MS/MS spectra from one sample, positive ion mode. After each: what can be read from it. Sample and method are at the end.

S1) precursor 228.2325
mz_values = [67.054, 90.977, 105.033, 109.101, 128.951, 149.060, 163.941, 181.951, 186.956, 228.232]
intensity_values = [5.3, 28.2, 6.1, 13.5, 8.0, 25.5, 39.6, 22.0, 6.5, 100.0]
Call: Ion formula probably C14H30NO+. This scan alone may not settle the call. Much of the strong signal is not assigned to this ion. Retention 31 s.

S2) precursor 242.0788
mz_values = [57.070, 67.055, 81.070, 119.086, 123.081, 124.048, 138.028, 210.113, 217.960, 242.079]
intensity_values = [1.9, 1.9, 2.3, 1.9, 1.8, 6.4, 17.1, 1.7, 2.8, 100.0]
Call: Ion formula probably C12H13NNaO3+. Retention 33 s.

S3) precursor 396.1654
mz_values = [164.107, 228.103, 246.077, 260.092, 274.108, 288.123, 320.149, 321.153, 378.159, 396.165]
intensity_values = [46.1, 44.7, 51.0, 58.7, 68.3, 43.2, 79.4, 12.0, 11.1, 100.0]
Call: Ion formula probably C19H26NO8+. Confidence 0.65. Retention 33 s.
Peak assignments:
- m/z 164.107 C10H14NO+
- m/z 228.103 C14H14NO2+
- m/z 246.077 C13H12NO4+
- m/z 260.092 C14H14NO4+
- m/z 274.108 C15H16NO4+
- m/z 288.123 C16H18NO4+
- m/z 320.149 C17H22NO5+
- m/z 396.165 precursor

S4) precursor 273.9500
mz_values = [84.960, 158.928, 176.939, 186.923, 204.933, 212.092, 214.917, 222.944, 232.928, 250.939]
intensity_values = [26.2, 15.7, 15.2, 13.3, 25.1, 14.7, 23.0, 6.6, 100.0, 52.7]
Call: Likely inorganic or metal-containing ion. Confidence 0.80. Retention 35 s.

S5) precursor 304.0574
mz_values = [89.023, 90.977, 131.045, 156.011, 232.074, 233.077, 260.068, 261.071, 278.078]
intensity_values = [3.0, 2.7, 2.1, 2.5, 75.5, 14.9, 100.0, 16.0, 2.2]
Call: Ion formula probably C16H11NNaO4+. Confidence 0.57. Retention 34 s.
Candidates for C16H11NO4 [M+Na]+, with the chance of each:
- O=C(O)C(=O)N1c2ccccc2CC(=O)c2ccccc21 (in silico) (6%)
- O=C(O)C(=O)N1c2ccccc2C2OC2c2ccccc21 (in silico) (4%)
- other (90%)
Peak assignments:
- m/z 232.074 C14H11NNaO+
- m/z 260.068 C15H11NNaO2+

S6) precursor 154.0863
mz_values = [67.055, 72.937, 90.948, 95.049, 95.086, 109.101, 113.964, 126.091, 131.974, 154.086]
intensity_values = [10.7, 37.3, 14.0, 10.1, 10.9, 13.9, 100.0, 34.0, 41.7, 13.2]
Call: Ion formula probably C8H12NO2+. Much of the strong signal is not assigned to this ion. Retention 41 s.

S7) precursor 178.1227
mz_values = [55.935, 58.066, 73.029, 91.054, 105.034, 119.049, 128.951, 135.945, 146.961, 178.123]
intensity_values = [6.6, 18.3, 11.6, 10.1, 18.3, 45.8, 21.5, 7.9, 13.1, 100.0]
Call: C11H16NO+; most likely C11H16NO as [M]+. No structure assigned. Confidence 0.83. Retention 36 s.
Candidates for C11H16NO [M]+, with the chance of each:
- trimethyl(phenacyl)azanium, C[N+](C)(C)CC(=O)c1ccccc1 (52%)
- other (48%)
Peak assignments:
- m/z 58.066 C3H8N+
- m/z 91.054 C7H7+
- m/z 105.034 C7H5O+
- m/z 119.049 C8H7O+
- m/z 178.123 precursor

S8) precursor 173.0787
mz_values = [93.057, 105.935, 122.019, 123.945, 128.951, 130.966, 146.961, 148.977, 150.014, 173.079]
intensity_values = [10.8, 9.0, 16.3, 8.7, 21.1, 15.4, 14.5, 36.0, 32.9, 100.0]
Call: Ion formula probably C6H14NaO4+. This scan alone may not settle the call. Much of the strong signal is not assigned to this ion. Retention 27 s.

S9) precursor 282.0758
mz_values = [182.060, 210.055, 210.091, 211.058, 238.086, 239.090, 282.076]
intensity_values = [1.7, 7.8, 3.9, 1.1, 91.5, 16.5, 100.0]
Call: C16H12NO4+; most likely C16H11NO4 as [M+H]+. No structure assigned. Confidence 0.82. Retention 33 s.
Peak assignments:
- m/z 210.055 C13H8NO2+
- m/z 210.091 C14H12NO+
- m/z 238.086 C15H12NO2+
- m/z 282.076 precursor

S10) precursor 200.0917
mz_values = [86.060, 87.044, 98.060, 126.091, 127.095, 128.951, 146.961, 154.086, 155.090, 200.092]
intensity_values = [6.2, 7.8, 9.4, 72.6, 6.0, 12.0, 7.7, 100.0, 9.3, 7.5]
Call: C9H14NO4+; most likely C9H13NO4 as [M+H]+. No structure assigned. Confidence 0.75. Retention 40 s.
Candidates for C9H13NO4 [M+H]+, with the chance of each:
- 4-(2,6-dioxopiperidin-1-yl)butanoic acid, O=C(O)CCCN1C(=O)CCCC1=O (13%)
- other (87%)
Peak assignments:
- m/z 86.060 C4H8NO+
- m/z 87.044 C4H7O2+
- m/z 98.060 C5H8NO+
- m/z 126.091 C7H12NO+
- m/z 154.086 C8H12NO2+
- m/z 200.092 precursor

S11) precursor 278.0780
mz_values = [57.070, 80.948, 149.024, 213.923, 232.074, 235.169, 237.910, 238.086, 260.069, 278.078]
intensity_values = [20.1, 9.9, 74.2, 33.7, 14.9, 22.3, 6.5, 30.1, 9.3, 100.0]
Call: Mass differences fit CH2O2 to 232.074. Small ions: 57.070 C4H9+. Formula: undetermined. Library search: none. Retention 35 s.

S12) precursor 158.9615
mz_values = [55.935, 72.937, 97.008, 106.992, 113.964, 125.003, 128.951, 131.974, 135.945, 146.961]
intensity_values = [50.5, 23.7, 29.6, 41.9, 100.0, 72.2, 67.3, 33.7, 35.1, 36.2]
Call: Likely inorganic or metal-containing ion. Confidence 0.80. Retention 38 s.

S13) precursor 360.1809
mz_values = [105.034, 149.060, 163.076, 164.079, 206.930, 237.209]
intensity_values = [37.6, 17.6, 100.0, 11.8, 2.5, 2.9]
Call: Tentatively Di(propylene glycol) dibenzoate, CC(COCC(C)OC(=O)c1ccccc1)OC(=O)c1ccccc1 (C20H22O5, [M+NH4]+). Likely class: Benzene and substituted derivatives. Confidence 0.62. Retention 36 s.
Candidates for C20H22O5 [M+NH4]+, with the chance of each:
- Di(propylene glycol) dibenzoate, CC(COCC(C)OC(=O)c1ccccc1)OC(=O)c1ccccc1 (62%)
- 2-(2-benzoyloxypropoxy)propyl benzoate, CC(COC(=O)c1ccccc1)OCC(C)OC(=O)c1ccccc1 (14%)
- 2-(1-benzoyloxypropan-2-yloxy)propyl benzoate, CC(COC(=O)c1ccccc1)OC(C)COC(=O)c1ccccc1 (6%)
- 3-(3-benzoyloxypropoxy)propyl benzoate, O=C(OCCCOCCCOC(=O)c1ccccc1)c1ccccc1 (4%)
- other (14%)
Peak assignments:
- m/z 105.034 C7H5O+
- m/z 149.060 C9H9O2+
- m/z 163.076 C10H11O2+

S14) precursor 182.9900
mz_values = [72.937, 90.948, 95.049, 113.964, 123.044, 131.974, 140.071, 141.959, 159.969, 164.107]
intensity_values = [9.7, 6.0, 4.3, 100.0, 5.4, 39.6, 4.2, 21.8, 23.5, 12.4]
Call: Likely inorganic or metal-containing ion. Confidence 0.80. Retention 39 s.

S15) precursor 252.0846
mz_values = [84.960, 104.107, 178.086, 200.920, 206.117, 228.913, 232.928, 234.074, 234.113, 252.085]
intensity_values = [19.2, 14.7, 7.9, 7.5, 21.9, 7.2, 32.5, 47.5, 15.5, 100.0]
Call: Ion formula probably C10H15NNaO5+. This ion alone may not settle the call. Retention 32 s.

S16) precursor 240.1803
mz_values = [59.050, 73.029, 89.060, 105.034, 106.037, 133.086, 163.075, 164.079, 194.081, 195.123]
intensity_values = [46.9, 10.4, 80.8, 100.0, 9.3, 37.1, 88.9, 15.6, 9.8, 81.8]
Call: Ion formula probably C10H26NO5+. Retention 38 s.

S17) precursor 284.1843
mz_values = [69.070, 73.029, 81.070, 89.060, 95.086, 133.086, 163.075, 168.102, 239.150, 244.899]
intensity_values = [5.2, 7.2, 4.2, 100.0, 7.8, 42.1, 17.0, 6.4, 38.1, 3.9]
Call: Small ions: 95.086 C7H11+, 89.060 C4H9O2+, 73.029 C3H5O2+, 69.070 C5H9+. Commonly read as 89.060 (polyethylene glycol unit), though other structures fit. Formula: undetermined. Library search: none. Retention 30 s.

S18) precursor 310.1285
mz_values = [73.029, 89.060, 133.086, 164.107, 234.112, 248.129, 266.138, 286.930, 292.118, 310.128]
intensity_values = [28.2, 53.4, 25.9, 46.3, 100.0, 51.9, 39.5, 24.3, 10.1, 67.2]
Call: C15H20NO6+; most likely C15H19NO6 as [M+H]+. No structure assigned. This scan alone may not settle the call. Confidence 0.77. Retention 29 s.
Peak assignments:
- m/z 73.029 C3H5O2+
- m/z 89.060 C4H9O2+
- m/z 133.086 C6H13O3+
- m/z 164.107 C10H14NO+
- m/z 234.112 C13H16NO3+
- m/z 248.129 C14H18NO3+
- m/z 266.138 C14H20NO4+
- m/z 292.118 C15H18NO5+
- m/z 310.128 precursor

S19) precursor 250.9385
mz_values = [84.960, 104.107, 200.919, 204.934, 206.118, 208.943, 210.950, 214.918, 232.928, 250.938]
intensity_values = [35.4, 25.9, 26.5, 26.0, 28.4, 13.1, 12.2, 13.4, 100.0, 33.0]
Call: Likely inorganic or metal-containing ion. Confidence 0.80. Retention 40 s.

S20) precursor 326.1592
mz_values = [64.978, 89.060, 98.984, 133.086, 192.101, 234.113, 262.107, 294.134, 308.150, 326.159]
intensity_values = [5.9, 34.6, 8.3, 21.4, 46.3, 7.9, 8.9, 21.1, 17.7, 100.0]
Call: C16H24NO6+; most likely C16H23NO6 as [M+H]+. No structure assigned. This scan alone may not settle the call. Confidence 0.78. Retention 29 s.
Peak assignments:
- m/z 89.060 C4H9O2+
- m/z 133.086 C6H13O3+
- m/z 192.101 C11H14NO2+
- m/z 234.113 C13H16NO3+
- m/z 262.107 C14H16NO4+
- m/z 294.134 C15H20NO5+
- m/z 308.150 C16H22NO5+
- m/z 326.159 precursor

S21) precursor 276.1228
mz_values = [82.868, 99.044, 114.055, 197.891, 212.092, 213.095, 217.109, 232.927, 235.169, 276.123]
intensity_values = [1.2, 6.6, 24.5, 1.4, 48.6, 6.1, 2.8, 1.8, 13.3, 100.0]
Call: Ion formula probably C15H18NO4+. This scan alone may not settle the call. Confidence 0.78. Retention 31 s.
Peak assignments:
- m/z 99.044 C5H7O2+
- m/z 114.055 C5H8NO2+
- m/z 212.092 C10H14NO4+
- m/z 276.123 precursor

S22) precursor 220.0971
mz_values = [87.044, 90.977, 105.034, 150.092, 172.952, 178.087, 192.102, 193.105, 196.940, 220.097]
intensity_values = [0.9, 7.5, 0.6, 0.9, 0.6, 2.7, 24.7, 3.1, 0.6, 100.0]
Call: Ion formula probably C12H14NO3+. Confidence 0.83. Retention 32 s.
Peak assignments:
- m/z 178.087 C10H12NO2+
- m/z 192.102 C11H14NO2+
- m/z 220.097 precursor

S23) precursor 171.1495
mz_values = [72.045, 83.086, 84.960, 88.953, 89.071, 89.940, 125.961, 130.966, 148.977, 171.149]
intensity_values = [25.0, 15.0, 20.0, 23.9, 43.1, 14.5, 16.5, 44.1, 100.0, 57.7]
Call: Ion formula probably C9H19N2O+. Much of the strong signal is not assigned to this ion. Retention 39 s.

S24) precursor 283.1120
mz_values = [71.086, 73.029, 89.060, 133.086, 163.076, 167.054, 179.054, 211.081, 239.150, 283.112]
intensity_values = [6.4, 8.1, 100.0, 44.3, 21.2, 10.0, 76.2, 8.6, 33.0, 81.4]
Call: Small ions: 89.060 C4H9O2+, 73.029 C3H5O2+, 71.086 C5H11+. Commonly read as 89.060 (polyethylene glycol unit), though other structures fit. Formula: undetermined. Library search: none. Retention 26 s.

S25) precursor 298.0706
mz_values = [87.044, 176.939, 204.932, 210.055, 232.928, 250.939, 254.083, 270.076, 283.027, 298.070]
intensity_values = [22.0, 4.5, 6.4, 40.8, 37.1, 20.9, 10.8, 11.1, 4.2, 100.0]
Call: Mass differences fit CO to 270.076. Small ions: 87.044 C4H7O2+. Formula: undetermined. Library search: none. Retention 41 s.

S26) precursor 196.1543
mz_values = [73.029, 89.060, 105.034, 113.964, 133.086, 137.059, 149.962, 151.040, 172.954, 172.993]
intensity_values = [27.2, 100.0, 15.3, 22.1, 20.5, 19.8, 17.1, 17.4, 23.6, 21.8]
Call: Tentatively 2-[2-(2-Ethoxyethoxy)ethoxy]ethanol, CCOCCOCCOCCO or a related isomer (C8H18O4, [M+NH4]+). Retention 26 s.

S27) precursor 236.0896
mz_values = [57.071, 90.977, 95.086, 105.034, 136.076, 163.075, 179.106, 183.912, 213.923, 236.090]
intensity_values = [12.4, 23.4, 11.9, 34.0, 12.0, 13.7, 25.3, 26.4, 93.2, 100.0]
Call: Ion formula probably C10H15NNaO4+. This ion alone may not settle the call. Retention 35 s.

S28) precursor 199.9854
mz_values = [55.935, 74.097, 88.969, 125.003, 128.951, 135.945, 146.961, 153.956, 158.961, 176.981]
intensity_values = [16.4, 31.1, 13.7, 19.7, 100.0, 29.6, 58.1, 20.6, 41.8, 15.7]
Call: Probably not a sample metabolite as such: iron adduct ion, FeC5H8N2O3+. Confidence 0.95. Retention 36 s.

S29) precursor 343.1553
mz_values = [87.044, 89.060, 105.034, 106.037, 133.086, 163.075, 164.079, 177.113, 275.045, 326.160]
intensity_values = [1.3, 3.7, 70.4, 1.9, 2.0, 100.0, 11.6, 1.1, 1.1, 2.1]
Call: Tentatively Di(propylene glycol) dibenzoate, CC(COCC(C)OC(=O)c1ccccc1)OC(=O)c1ccccc1 (C20H22O5, [M+H]+). Likely class: Benzene and substituted derivatives. Confidence 0.61. Retention 29 s.
Candidates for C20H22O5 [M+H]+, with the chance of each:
- Di(propylene glycol) dibenzoate, CC(COCC(C)OC(=O)c1ccccc1)OC(=O)c1ccccc1 (61%)
- 2-(2-benzoyloxypropoxy)propyl benzoate, CC(COC(=O)c1ccccc1)OCC(C)OC(=O)c1ccccc1 (11%)
- 3-(3-benzoyloxypropoxy)propyl benzoate, O=C(OCCCOCCCOC(=O)c1ccccc1)c1ccccc1 (10%)
- 2-(1-benzoyloxypropan-2-yloxy)propyl benzoate, CC(COC(=O)c1ccccc1)OC(C)COC(=O)c1ccccc1 (9%)
- other (9%)
Peak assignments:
- m/z 105.034 C7H5O+
- m/z 163.075 C10H11O2+

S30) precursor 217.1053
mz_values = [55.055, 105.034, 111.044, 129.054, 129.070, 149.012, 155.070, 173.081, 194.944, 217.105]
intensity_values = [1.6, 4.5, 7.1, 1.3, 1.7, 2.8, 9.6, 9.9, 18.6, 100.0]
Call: Ion formula probably C9H14N4NaO+. This scan alone may not settle the call. Retention 37 s.

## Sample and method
Organism or sample type: Homo sapiens
MS platform: Q Exactive
Run type: standard
Extract: ethanol-water (9:1)
Method: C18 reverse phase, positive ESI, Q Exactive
Keywords: SEED, untargeted metabolomics, fecal
